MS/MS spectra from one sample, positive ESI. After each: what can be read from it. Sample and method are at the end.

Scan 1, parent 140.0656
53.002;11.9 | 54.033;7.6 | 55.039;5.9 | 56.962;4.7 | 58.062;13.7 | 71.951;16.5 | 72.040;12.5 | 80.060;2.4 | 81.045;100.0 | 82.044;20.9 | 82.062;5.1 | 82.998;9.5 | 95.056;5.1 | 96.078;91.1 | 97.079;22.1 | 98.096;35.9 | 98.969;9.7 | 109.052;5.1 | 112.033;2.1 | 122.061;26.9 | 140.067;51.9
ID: Formula: undetermined. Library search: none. tR 21 s.

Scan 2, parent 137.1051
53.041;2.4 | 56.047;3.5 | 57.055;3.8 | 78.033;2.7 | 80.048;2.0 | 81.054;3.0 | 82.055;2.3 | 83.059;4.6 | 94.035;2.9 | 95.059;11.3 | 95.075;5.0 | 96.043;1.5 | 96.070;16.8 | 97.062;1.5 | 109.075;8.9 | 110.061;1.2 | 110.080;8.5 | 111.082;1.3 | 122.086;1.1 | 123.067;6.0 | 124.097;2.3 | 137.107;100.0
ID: Mass differences fit C2H4 to 109.075, C3H6 to 95.059, C3H9N to 78.033. Formula: undetermined. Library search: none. tR 31 s.

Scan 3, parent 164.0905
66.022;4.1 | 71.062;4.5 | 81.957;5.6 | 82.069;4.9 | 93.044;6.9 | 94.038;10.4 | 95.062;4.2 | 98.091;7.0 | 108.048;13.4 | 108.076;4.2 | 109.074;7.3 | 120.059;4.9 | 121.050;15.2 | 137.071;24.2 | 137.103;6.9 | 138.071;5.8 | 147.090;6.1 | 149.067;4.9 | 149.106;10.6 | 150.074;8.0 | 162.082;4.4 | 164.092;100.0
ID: Formula: undetermined. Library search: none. tR 32 s.

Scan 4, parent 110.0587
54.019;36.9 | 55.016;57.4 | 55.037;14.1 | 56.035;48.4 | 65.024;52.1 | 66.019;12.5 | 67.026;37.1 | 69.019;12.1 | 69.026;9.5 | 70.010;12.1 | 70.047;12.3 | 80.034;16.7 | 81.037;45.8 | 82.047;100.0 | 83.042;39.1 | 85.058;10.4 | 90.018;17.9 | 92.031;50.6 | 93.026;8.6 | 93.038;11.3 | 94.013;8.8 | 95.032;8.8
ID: Ion formula C6H8NO+; adduct and structure open. This scan alone may not settle the call. tR 24 s.

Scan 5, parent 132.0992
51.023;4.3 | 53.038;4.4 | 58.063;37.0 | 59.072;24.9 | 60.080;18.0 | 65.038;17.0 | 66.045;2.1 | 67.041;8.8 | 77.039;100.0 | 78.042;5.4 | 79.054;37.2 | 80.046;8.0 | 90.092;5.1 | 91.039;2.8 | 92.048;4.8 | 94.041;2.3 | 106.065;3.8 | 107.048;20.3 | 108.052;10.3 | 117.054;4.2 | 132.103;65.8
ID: Fragments with one fitting formula: 60.080 C3H10N+, 58.063 C3H8N+. Formula: undetermined. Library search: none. tR 19 s.

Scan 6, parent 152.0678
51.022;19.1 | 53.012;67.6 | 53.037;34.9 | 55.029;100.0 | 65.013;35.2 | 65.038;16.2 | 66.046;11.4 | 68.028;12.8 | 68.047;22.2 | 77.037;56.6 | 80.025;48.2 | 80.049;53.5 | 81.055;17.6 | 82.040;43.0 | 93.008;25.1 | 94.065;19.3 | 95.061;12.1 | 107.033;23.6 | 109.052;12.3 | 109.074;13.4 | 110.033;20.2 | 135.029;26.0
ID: Ion formula probably C6H11NNaO2+. This scan alone may not settle the call. tR 21 s.
Structure candidates for C6H11NO2 [M+Na]+, most likely first: Nipecotic acid, O=C(O)C1CCCNC1 (17%); Isonipecotic acid, O=C(O)C1CCNCC1 (4%); something else (79%)
Peaks: 94.065 = C6H8N+; 80.049 = C5H6N+; 68.047 = C2H7NNa+; 65.038 = C5H5+; 51.022 = C4H3+

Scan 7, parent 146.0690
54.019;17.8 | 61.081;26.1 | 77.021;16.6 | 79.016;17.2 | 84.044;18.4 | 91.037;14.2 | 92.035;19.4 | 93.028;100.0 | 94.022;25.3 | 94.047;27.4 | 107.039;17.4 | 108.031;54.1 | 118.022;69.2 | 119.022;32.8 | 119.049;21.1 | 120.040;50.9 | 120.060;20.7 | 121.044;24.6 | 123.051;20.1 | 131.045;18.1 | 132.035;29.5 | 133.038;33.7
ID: Formula: undetermined. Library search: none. tR 23 s.

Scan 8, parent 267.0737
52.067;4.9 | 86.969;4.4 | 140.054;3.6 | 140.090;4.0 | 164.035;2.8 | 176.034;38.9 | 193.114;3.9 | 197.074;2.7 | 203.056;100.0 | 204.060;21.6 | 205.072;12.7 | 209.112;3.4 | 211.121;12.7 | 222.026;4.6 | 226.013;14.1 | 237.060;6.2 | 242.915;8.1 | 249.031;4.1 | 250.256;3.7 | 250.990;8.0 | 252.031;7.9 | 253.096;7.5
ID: Ion formula probably C10H16N2NaO3S+. This scan alone may not settle the call. tR 24 s.
Structure candidates for C10H16N2O3S [M+Na]+, most likely first: Cyclo(L-Pro-OMet), C[S+]([O-])CCC1NC(=O)C2CCCN2C1=O (22%); something else (78%)
Peaks: 176.034 = C4H11NNaO3S+

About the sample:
Organism: Antarctic bacteria
Acquired on: Agilent QTOF
Preparation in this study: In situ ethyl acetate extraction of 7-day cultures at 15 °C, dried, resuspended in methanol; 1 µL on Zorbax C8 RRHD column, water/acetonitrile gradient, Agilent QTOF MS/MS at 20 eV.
This injection: treatment: sodium nitroprusside (SNP); medium: YES
Dataset: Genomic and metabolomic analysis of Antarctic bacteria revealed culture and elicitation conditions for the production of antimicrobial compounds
